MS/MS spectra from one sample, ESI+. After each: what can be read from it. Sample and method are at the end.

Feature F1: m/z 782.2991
HIGH at m/z 197.093,211.071,237.090 [C16H13O2+],241.085 [C15H13O3+],363.170 [C27H23O+],373.144,401.148,409.172 [C20H27NO8+•],419.163 [C29H23O3+],483.175 [C30H27O6+].
TOP at m/z 223.075 [C15H11O2+],225.091,391.164,437.174 [C29H25O4+].
Annotation: Tentative composition C40H48NO15+. Retention 947 s.

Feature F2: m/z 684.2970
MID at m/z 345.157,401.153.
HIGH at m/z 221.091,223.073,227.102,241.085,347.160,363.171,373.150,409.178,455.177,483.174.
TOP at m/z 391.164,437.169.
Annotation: Unknown. Retention 939 s.

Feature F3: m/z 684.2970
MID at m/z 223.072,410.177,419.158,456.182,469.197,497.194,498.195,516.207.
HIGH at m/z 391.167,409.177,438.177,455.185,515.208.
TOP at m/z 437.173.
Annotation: Tentative composition C36H46NO12+. Retention 884 s.

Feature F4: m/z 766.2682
HIGH at m/z 99.044 [C5H7O2+],211.073 [C14H11O2+],225.090,361.156 [C27H21O+],389.148,409.176 [C28H25O3+],417.141 [C21H23NO8+•],425.173 [C28H25O4+],453.167 [C29H25O5+],481.160 [C30H25O6+].
TOP at m/z 223.076 [C15H11O2+],379.165 [C27H23O2+],407.161 [C28H23O3+],435.158 [C29H23O4+].
Annotation: Tentative composition C39H44NO15+. Retention 920 s.

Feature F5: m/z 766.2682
HIGH at m/z 99.043 [C5H7O2+],157.098,211.077,223.074 [C15H11O2+],225.092,361.152 [C19H23NO6+•],397.176 [C27H25O3+],417.141 [C21H23NO8+•],453.170.
TOP at m/z 379.165 [C27H23O2+],389.146 [C20H23NO7+•],407.164 [C28H23O3+],425.174 [C28H25O4+],435.160.
Annotation: Tentative composition C39H44NO15+. Retention 914 s.

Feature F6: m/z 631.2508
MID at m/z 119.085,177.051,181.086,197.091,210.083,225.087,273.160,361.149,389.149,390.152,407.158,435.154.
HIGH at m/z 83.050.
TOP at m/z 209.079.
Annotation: Small ions: 119.085 C9H11+, 83.050 C5H7O+. Retention 878 s.

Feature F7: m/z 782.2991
MID at m/z 226.092,373.147 [C17H25O9+],375.170 [C28H23O+],438.173 [C21H28NO9+],447.154,455.187 [C22H31O10+].
HIGH at m/z 223.077,391.167 [C28H23O2+],409.172,419.167 [C22H27O8+],437.175,465.169 [C30H25O5+],483.175 [C30H27O6+].
TOP at m/z 225.088.
Annotation: The ion is C40H48NO15+. Retention 948 s.

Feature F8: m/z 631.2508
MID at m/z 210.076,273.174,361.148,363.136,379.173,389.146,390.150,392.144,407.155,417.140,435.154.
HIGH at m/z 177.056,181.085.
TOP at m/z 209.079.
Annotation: Unknown. Retention 881 s.

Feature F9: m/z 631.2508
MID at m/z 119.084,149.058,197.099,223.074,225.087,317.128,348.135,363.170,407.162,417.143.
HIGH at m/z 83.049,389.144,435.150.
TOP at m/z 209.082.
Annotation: Unknown. Retention 876 s.

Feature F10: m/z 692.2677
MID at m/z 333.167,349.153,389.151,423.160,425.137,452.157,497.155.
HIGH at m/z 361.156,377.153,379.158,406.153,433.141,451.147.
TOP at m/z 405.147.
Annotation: Unassigned. Retention 907 s.

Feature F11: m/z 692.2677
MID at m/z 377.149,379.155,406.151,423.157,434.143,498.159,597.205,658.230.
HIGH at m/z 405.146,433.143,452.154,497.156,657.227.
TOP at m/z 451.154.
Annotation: Candidate ion formulas, none certain: C37H42NO12+ 0.23. Neutral losses: H2O + NH3 to 657.227. Retention 907 s.

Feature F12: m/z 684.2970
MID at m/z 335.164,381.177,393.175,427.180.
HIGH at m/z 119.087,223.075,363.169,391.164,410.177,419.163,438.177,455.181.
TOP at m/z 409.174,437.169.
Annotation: Unassigned. Retention 884 s.

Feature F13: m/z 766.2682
HIGH at m/z 225.091,237.093,351.170 [C26H23O+],361.156 [C27H21O+],389.151 [C28H21O2+],408.165,425.171 [C28H25O4+],453.169 [C29H25O5+],481.171.
TOP at m/z 99.044 [C5H7O2+],223.076 [C15H11O2+],379.165 [C27H23O2+],407.162 [C28H23O3+],435.159 [C29H23O4+].
Annotation: Tentative composition C39H44NO15+. Retention 915 s.

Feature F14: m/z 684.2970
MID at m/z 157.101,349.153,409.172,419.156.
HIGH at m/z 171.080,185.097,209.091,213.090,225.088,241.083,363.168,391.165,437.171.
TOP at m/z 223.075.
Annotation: Small ions: 157.101 C12H13+. Retention 938 s.

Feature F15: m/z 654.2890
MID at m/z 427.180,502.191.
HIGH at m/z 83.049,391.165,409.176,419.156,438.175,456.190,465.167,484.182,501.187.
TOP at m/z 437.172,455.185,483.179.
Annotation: Small ions: 83.049 C5H7O+. Retention 901 s.

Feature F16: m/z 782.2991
MID at m/z 223.075 [C15H11O2+],226.093,391.168 [C28H23O2+],410.180 [C20H28NO8+],438.175,448.155,455.182 [C29H27O5+].
HIGH at m/z 409.176 [C28H25O3+],419.163 [C29H23O3+],437.174 [C29H25O4+],447.155,465.168 [C30H25O5+],483.176 [C30H27O6+].
TOP at m/z 225.087.
Annotation: The ion is C40H48NO15+. Retention 945 s.

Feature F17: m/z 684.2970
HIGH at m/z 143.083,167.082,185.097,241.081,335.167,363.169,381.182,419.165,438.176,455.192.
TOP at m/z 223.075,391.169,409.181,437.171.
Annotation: No annotation. Retention 886 s.

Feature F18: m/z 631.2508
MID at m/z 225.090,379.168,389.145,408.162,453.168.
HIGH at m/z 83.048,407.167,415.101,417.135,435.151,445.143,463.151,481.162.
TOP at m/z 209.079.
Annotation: Unassigned. Retention 877 s.

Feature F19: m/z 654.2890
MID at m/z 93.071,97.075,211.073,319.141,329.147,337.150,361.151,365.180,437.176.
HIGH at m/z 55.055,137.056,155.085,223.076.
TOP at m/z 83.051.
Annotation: Small ions: 155.085 C12H11+, 55.055 C4H7+. Retention 912 s.

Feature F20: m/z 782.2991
MID at m/z 213.090 [C14H13O2+],373.160 [C21H25O6+],401.158 [C22H25O7+],447.155,465.163.
HIGH at m/z 223.074 [C15H11O2+],241.085 [C15H13O3+],363.165 [C16H27O9+],391.169 [C28H23O2+],409.180,419.157 [C21H25NO8+•],437.172 [C29H25O4+],483.171 [C19H31O14+].
TOP at m/z 225.091.
Annotation: Tentative composition C40H48NO15+. A better scan would help confirm this. Retention 949 s.

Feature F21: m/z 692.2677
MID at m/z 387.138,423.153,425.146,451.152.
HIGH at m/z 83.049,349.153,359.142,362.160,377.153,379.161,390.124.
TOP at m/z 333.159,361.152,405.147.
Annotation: No confident match or formula. Retention 907 s.

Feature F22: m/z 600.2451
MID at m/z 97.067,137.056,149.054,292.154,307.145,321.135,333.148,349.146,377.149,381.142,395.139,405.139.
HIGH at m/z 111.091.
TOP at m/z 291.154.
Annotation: Small ions: 111.091 C6H11N2+. Retention 944 s.

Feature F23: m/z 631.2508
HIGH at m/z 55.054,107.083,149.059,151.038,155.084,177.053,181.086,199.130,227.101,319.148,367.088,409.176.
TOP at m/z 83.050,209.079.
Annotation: Small ions: 55.054 C4H7+. Retention 881 s.

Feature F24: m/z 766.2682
MID at m/z 211.075 [C14H11O2+].
HIGH at m/z 225.091,351.168 [C18H25NO6+•],361.152 [C19H23NO6+•],363.165 [C16H27O9+],379.165 [C27H23O2+],389.152 [C28H21O2+],425.172 [C28H25O4+],435.157 [C29H23O4+],453.168 [C29H25O5+],481.163 [C30H25O6+].
TOP at m/z 99.044 [C5H7O2+],223.077,407.162 [C28H23O3+].
Annotation: Tentative composition C39H44NO15+. Retention 917 s.

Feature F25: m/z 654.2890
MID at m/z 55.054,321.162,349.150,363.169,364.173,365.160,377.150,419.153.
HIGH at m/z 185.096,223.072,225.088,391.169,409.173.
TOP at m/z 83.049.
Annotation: Small ions: 55.054 C4H7+. Retention 899 s.

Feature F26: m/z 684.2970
MID at m/z 381.178 [C19H27NO7+•],391.164,410.183 [C28H26O3+•],419.169 [C22H27O8+],451.181 [C19H31O12+],469.198,498.189 [C27H30O9+•],516.204.
HIGH at m/z 409.183 [C21H29O8+],438.174,497.190 [C23H31NO11+•],515.203.
TOP at m/z 437.173,455.181.
Annotation: Tentative composition C36H46NO12+. Retention 882 s.

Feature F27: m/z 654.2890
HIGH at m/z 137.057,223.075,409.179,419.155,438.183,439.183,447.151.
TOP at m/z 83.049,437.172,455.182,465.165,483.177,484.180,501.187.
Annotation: Small ions: 83.049 C5H7O+. Retention 911 s.

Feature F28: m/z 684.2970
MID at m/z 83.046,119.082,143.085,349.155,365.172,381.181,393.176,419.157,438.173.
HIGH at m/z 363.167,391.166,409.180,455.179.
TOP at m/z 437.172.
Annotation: Small ions: 143.085 C11H11+. Retention 883 s.

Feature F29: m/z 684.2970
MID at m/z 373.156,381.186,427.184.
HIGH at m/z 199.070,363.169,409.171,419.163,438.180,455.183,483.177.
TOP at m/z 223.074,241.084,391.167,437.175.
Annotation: Unknown. Retention 936 s.

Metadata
Organism or sample type: Sarcandra hainanensis
MS platform: 6520B Q-TOF LC/MS
Preparation in this study: Plant extract analysed by UPLC-MS/MS on an Agilent 6520B Q-TOF in positive mode, with separate acquisitions for precursor ranges 200-400, 400-600 and 600-1000.
Sample: material: plant extract
Data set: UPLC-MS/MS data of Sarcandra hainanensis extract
